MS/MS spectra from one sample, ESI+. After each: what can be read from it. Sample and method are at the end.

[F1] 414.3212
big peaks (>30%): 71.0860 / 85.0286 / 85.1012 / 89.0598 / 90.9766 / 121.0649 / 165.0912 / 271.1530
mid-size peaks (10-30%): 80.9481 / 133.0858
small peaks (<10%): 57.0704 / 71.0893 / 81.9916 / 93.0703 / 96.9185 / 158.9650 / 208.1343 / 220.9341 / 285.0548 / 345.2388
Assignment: Composition C23H44NO5+; not identified further. (p = 1.00). RT = 6.9 min.
Peak formulas, by exact mass: 208.1343 = C12H18NO2+ | 165.0912 = C10H13O2+ | 121.0649 = C8H9O+ | 93.0703 = C7H9+ | 85.1012 = C6H13+ | 85.0286 = C4H5O2+ | 71.0860 = C5H11+ | 57.0704 = C4H9+

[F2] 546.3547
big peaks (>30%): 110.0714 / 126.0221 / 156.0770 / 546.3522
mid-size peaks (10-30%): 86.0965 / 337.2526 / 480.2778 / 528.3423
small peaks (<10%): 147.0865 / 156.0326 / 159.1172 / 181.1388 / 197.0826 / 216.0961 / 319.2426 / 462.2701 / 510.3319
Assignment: [M+H]+ of C30H47N3O6; a weak lead is His-CA, CC(CCC(=O)NC(Cc1cnc[nH]1)C(=O)O)C1CCC2C3C(O)CC4CC(O)CCC4(C)C3CC(O)C12C or something close to it. Likely class: Steroids and steroid derivatives. (p = 0.63). RT = 4.0 min.
Peak formulas, by exact mass: 546.3522 = C30H48N3O6+ precursor | 528.3423 = C30H46N3O5+ loss of H2O | 510.3319 = C30H44N3O4+ loss of 2 H2O | 337.2526 = C24H33O+ | 319.2426 = C24H31+ | 159.1172 = C12H15+ | 156.0770 = C6H10N3O2+ | 110.0714 = C5H8N3+ | 86.0965 = C5H12N+

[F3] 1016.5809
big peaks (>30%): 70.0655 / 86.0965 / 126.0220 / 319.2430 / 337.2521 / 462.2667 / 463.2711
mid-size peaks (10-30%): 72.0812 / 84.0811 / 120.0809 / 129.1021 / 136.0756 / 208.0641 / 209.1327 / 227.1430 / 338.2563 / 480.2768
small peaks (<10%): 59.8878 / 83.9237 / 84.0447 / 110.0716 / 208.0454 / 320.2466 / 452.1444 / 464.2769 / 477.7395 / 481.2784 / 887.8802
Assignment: Low-mass fragments fit 136.0756 C8H10NO+, 129.1021 C6H13N2O+, 120.0809 C8H10N+, 110.0716 C5H8N3+, 86.0965 C5H12N+, 84.0811 C5H10N+, 84.0447 C4H6NO+, 72.0812 C4H10N+, 70.0655 C4H8N+. Commonly read as 86.0965 (leucine or isoleucine immonium), 84.0811 (lysine or pipecolate immonium), 70.0655 (proline immonium), though other structures fit. RT = 4.3 min

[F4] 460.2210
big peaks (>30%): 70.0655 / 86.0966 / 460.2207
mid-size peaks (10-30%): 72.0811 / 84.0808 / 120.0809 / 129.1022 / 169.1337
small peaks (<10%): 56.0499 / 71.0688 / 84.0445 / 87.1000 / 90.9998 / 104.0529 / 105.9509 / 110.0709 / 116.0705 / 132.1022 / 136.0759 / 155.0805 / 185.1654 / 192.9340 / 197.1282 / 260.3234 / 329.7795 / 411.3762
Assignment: Likely formula C25H31N3O4 ([M+Na]+, ion C25H31N3NaO4+). (p = 0.74). RT = 3.0 min.
Chance of each structure for C25H31N3O4 [M+Na]+: 0.14 Dicoumaroyl Spermidine, O=C(C=Cc1ccc(O)cc1)NCCCCNCCCNC(=O)C=Cc1ccc(O)cc1 | 0.13 O=C1CC(c2ccc(O)cc2)NCCCN(C(=O)C=Cc2ccc(O)cc2)CCCCN1 | 0.08 Lunarine, O=C1CCC23C=CC(=O)NCCCCNCCCNC(=O)C=Cc4ccc(c2c4)OC3C1 | 0.65 other
Peak formulas, by exact mass: 460.2207 = C25H31N3NaO4+ precursor | 197.1282 = C10H17N2O2+ | 185.1654 = C10H21N2O+ | 169.1337 = C9H17N2O+ | 136.0759 = C8H10NO+ | 132.1022 = C6H14NO2+ | 129.1022 = C6H13N2O+ | 120.0809 = C8H10N+ | 116.0705 = C5H10NO2+ | 110.0709 = C5H8N3+ | 86.0966 = C5H12N+ | 84.0808 = C5H10N+ | 84.0445 = C4H6NO+ | 72.0811 = C4H10N+ | 70.0655 = C4H8N+

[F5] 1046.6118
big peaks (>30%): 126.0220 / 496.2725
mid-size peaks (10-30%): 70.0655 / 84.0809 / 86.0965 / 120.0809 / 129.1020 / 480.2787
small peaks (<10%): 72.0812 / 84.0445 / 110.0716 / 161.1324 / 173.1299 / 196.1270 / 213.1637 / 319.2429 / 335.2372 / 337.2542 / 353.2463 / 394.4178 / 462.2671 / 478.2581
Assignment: Low-mass fragments fit 129.1020 C6H13N2O+, 120.0809 C8H10N+, 110.0716 C5H8N3+, 86.0965 C5H12N+, 84.0809 C5H10N+, 72.0812 C4H10N+, 70.0655 C4H8N+. Commonly read as 86.0965 (leucine or isoleucine immonium), 84.0809 (lysine or pipecolate immonium), 70.0655 (proline immonium), though other structures fit. RT = 3.9 min

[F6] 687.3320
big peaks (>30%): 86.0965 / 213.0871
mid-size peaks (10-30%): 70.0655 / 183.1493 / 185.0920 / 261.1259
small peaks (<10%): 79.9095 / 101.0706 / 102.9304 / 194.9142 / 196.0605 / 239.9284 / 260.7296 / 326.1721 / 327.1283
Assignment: Tentative composition C28H47N8O12+. (p = 0.65). RT = 0.8 min.
Peak formulas, by exact mass: 327.1283 = C12H23O10+ | 213.0871 = C9H13N2O4+ | 196.0605 = C9H10NO4+ | 185.0920 = C8H13N2O3+ | 183.1493 = C10H19N2O+ | 101.0706 = C4H9N2O+ | 86.0965 = C5H12N+ | 70.0655 = C4H8N+

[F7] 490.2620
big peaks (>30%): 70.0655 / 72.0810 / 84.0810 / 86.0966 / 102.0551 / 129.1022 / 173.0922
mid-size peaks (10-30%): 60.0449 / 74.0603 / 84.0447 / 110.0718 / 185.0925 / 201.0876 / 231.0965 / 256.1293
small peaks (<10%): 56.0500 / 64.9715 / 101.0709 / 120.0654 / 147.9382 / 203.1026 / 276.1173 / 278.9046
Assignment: Low-mass fragments fit 173.0922 C7H13N2O3+, 129.1022 C6H13N2O+, 120.0654 C4H10NO3+, 102.0551 C4H8NO2+, 101.0709 C4H9N2O+, 86.0966 C5H12N+, 84.0810 C5H10N+, 84.0447 C4H6NO+, 74.0603 C3H8NO+, 72.0810 C4H10N+, 70.0655 C4H8N+, 60.0449 C2H6NO+, 56.0500 C3H6N+. Commonly read as 86.0966 (leucine or isoleucine immonium), 84.0810 (lysine or pipecolate immonium), 84.0447 (glutamate or glutamine fragment), though other structures fit. RT = 2.1 min

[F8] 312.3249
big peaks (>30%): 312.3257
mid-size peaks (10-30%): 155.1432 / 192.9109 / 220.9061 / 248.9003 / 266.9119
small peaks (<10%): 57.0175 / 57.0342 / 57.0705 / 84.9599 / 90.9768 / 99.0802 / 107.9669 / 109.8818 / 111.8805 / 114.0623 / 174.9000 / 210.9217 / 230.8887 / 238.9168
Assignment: Low-mass fragments fit 155.1432 C10H19O+, 99.0802 C6H11O+, 57.0705 C4H9+. RT = 5.5 min

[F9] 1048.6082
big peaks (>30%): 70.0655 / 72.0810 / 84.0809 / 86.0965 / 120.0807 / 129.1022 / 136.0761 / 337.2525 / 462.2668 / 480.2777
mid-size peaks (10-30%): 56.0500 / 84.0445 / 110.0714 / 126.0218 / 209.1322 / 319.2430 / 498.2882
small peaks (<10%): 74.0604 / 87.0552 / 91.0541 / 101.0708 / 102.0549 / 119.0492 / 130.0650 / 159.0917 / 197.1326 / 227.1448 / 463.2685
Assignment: Low-mass fragments fit 159.0917 C10H11N2+, 136.0761 C8H10NO+, 130.0650 C9H8N+, 129.1022 C6H13N2O+, 120.0807 C8H10N+, 110.0714 C5H8N3+, 102.0549 C4H8NO2+, 101.0708 C4H9N2O+, 91.0541 C7H7+, 87.0552 C3H7N2O+, 86.0965 C5H12N+, 84.0809 C5H10N+, 84.0445 C4H6NO+, 74.0604 C3H8NO+, 72.0810 C4H10N+, 70.0655 C4H8N+, 56.0500 C3H6N+. Commonly read as 136.0761 (tyrosine immonium), 120.0807 (phenylalanine immonium), 110.0714 (histidine immonium), though other structures fit. RT = 4.4 min

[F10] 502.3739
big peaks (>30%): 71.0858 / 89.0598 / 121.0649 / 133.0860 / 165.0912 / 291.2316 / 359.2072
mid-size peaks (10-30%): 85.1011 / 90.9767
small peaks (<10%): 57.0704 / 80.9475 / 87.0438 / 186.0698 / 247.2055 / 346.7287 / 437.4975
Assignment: [M+NH4]+ of C27H48O7; a weak lead is CCCCCCCCCc1ccc(OCCOCCOCCOCCOCCOCCO)cc1 or something close to it. (p = 0.52). RT = 6.9 min.
Chance of each structure for C27H48O7 [M+NH4]+: 0.41 CCCCCCCCCc1ccc(OCCOCCOCCOCCOCCOCCO)cc1 | 0.15 CCCCCCC(C)(C)c1ccc(OCCOCCOCCOCCOCCOCCO)cc1 | 0.05 CCCCCCCCCc1ccccc1OCCOCCOCCOCCOCCOCCO | 0.39 other
Peak formulas, by exact mass: 359.2072 = C18H31O7+ | 247.2055 = C17H27O+ | 165.0912 = C10H13O2+ | 121.0649 = C8H9O+ | 87.0438 = C4H7O2+ | 85.1011 = C6H13+ | 71.0858 = C5H11+ | 57.0704 = C4H9+

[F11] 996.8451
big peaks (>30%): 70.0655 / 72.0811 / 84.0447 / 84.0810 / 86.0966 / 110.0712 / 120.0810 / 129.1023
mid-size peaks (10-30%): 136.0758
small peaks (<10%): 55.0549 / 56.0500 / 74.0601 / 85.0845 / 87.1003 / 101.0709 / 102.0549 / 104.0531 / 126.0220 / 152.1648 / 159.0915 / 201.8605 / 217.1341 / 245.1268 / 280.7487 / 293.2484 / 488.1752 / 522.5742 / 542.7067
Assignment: Low-mass fragments fit 159.0915 C10H11N2+, 136.0758 C8H10NO+, 129.1023 C6H13N2O+, 120.0810 C8H10N+, 110.0712 C5H8N3+, 102.0549 C4H8NO2+, 101.0709 C4H9N2O+, 86.0966 C5H12N+, 84.0810 C5H10N+, 84.0447 C4H6NO+, 72.0811 C4H10N+, 70.0655 C4H8N+, 56.0500 C3H6N+. Commonly read as 136.0758 (tyrosine immonium), 120.0810 (phenylalanine immonium), 110.0712 (histidine immonium), though other structures fit. RT = 4.6 min

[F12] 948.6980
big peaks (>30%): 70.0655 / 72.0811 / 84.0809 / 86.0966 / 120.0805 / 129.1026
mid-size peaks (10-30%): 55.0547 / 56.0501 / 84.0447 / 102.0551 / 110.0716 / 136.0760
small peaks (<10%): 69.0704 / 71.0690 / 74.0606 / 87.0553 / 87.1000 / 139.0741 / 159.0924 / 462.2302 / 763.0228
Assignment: Low-mass fragments fit 159.0924 C10H11N2+, 136.0760 C8H10NO+, 129.1026 C6H13N2O+, 120.0805 C8H10N+, 110.0716 C5H8N3+, 102.0551 C4H8NO2+, 87.0553 C3H7N2O+, 86.0966 C5H12N+, 84.0809 C5H10N+, 84.0447 C4H6NO+, 72.0811 C4H10N+, 70.0655 C4H8N+, 56.0501 C3H6N+, 55.0547 C4H7+. Commonly read as 136.0760 (tyrosine immonium), 120.0805 (phenylalanine immonium), 86.0966 (leucine or isoleucine immonium), though other structures fit. RT = 5.2 min

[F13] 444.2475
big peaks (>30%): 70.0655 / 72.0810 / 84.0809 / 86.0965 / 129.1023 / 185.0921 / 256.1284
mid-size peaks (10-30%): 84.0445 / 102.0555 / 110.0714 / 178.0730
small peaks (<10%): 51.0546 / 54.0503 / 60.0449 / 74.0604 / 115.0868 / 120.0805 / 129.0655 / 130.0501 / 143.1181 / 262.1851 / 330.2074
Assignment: Low-mass fragments fit 143.1181 C7H15N2O+, 130.0501 C5H8NO3+, 129.1023 C6H13N2O+, 129.0655 C5H9N2O2+, 120.0805 C8H10N+, 115.0868 C5H11N2O+, 110.0714 C5H8N3+, 102.0555 C4H8NO2+, 86.0965 C5H12N+, 84.0809 C5H10N+, 84.0445 C4H6NO+, 74.0604 C3H8NO+, 72.0810 C4H10N+, 70.0655 C4H8N+, 60.0449 C2H6NO+. Commonly read as 110.0714 (histidine immonium), 86.0965 (leucine or isoleucine immonium), 84.0809 (lysine or pipecolate immonium), though other structures fit. RT = 2.1 min

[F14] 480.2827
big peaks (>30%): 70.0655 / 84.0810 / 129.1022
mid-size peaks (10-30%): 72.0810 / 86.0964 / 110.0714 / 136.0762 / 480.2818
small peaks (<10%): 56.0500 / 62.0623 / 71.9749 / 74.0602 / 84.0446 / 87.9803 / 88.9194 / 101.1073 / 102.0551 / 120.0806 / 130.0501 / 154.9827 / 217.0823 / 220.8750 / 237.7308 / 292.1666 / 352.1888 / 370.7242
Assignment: Likely formula C23H37N5O6 ([M+H]+, ion C23H38N5O6+). (p = 0.73). RT = 2.1 min.
Peak formulas, by exact mass: 480.2818 = C23H38N5O6+ precursor | 292.1666 = C15H22N3O3+ | 217.0823 = C8H13N2O5+ | 136.0762 = C8H10NO+ | 130.0501 = C5H8NO3+ | 129.1022 = C6H13N2O+ | 120.0806 = C8H10N+ | 110.0714 = C5H8N3+ | 102.0551 = C4H8NO2+ | 101.1073 = C5H13N2+ | 86.0964 = C5H12N+ | 84.0810 = C5H10N+ | 84.0446 = C4H6NO+ | 74.0602 = C3H8NO+ | 72.0810 = C4H10N+ | 70.0655 = C4H8N+ | 56.0500 = C3H6N+
